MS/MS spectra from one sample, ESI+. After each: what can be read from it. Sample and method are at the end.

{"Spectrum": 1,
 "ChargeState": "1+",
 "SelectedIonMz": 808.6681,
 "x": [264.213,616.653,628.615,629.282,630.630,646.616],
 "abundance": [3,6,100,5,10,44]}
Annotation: Ion formula probably C48H90NO8+. tR 3528 s.
Fragment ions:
628.615 C43H80O2+•
646.616 C42H80NO3+

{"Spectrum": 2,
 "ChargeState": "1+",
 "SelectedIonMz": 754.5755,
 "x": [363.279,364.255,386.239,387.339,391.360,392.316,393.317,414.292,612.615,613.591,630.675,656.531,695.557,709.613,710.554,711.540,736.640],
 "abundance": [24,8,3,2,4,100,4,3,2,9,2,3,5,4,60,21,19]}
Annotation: Ion formula probably C43H81NO7P+. This scan alone may not settle the call. tR 3555 s.

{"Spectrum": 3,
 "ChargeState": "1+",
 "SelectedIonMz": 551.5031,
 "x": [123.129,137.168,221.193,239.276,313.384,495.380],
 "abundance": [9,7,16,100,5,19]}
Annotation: Composition C35H67O4+; not identified further. This scan alone may not settle the call. tR 3568 s.

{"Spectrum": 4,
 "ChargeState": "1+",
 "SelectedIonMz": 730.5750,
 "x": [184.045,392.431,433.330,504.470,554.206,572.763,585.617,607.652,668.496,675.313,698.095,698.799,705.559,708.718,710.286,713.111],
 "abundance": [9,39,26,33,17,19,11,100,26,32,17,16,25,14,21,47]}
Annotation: Ion formula probably C41H81NO7P+. tR 3537 s.

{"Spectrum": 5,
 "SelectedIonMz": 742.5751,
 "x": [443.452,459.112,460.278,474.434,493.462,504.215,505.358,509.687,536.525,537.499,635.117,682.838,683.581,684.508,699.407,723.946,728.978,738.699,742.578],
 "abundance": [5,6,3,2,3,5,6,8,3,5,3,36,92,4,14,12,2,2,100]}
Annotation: Ion formula probably C42H81NO7P+. This scan alone may not settle the call. tR 3551 s.

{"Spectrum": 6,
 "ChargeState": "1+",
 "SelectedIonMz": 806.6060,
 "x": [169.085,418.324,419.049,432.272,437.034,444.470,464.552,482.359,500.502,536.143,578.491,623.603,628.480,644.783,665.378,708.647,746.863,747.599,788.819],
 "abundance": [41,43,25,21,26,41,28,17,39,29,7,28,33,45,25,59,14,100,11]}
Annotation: Ion formula probably C47H85NO7P+. This scan alone may not settle the call. tR 3548 s.

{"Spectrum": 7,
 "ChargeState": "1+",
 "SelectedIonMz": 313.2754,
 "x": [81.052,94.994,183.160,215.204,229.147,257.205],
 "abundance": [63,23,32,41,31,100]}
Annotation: Composition C19H37O3+; not identified further. This scan alone may not settle the call. Much of the strong signal is not assigned to this ion. tR 3571 s.

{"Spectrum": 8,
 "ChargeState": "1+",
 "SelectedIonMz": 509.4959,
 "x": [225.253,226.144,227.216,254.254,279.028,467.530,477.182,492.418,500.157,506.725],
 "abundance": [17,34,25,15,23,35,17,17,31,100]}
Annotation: Ion formula probably C33H65O3+. This scan alone may not settle the call. tR 3572 s.

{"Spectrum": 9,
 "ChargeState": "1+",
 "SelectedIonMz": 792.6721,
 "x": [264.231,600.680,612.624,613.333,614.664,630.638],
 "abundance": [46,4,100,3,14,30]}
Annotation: Composition C48H90NO7+; not identified further. This scan alone may not settle the call. tR 3585 s.

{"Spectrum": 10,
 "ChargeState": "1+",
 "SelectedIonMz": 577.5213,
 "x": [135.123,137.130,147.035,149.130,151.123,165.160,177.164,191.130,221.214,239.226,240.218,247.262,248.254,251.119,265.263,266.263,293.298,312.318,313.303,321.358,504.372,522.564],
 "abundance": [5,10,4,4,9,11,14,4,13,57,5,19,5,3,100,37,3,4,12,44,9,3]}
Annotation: Composition C37H69O4+; not identified further. This scan alone may not settle the call. tR 3580 s.

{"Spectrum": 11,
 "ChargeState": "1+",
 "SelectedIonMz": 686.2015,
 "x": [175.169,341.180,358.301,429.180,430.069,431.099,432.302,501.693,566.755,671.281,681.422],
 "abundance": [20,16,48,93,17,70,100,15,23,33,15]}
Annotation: Reads as siloxane background ion. This scan alone may not settle the call. tR 3589 s.

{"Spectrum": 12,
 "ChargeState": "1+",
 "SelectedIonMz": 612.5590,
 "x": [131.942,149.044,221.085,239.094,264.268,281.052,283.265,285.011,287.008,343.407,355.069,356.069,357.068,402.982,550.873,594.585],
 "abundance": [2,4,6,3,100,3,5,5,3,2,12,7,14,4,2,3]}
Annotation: Ion formula probably C37H74NO5+. This scan alone may not settle the call. tR 3578 s.
Fragment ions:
264.268 C18H34N+

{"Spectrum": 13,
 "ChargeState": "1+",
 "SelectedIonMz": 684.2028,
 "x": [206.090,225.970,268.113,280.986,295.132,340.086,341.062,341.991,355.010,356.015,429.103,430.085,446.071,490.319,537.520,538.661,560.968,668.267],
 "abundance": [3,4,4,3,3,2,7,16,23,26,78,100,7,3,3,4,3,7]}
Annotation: Reads as siloxane background ion. This scan alone may not settle the call. tR 3588 s.

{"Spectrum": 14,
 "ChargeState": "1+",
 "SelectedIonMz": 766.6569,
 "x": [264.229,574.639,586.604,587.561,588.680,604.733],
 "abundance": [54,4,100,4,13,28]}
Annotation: Ion C46H88NO7+, likely [M+H-H2O]+ of C46H89NO8; structure open. This scan alone may not settle the call. tR 3596 s.
Fragment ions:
587.561 C36H75O5+

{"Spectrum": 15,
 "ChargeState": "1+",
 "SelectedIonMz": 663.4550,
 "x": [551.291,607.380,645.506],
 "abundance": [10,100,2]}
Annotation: Composition C42H64O4P+; not identified further. This scan alone may not settle the call. Much of the strong signal is not assigned to this ion. tR 3563 s.

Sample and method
Sample origin: Homo sapiens
Mass spectrometer: LTQ Orbitrap Velos
Study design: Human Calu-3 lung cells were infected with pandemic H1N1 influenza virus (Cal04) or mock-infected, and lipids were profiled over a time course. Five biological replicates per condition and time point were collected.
Run details: material: cultured lung cells, lipid extract; method: lipidomics LC-MS/MS, positive mode, C18 column, LTQ Orbitrap Velos; time: 0 h; treatment: mock infection; extract: MPLEx chloroform/methanol, organic phase (lipids); strain: Calu-3
Study: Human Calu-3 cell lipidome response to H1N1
Tags: omics, lipidomics, H7N9
Repository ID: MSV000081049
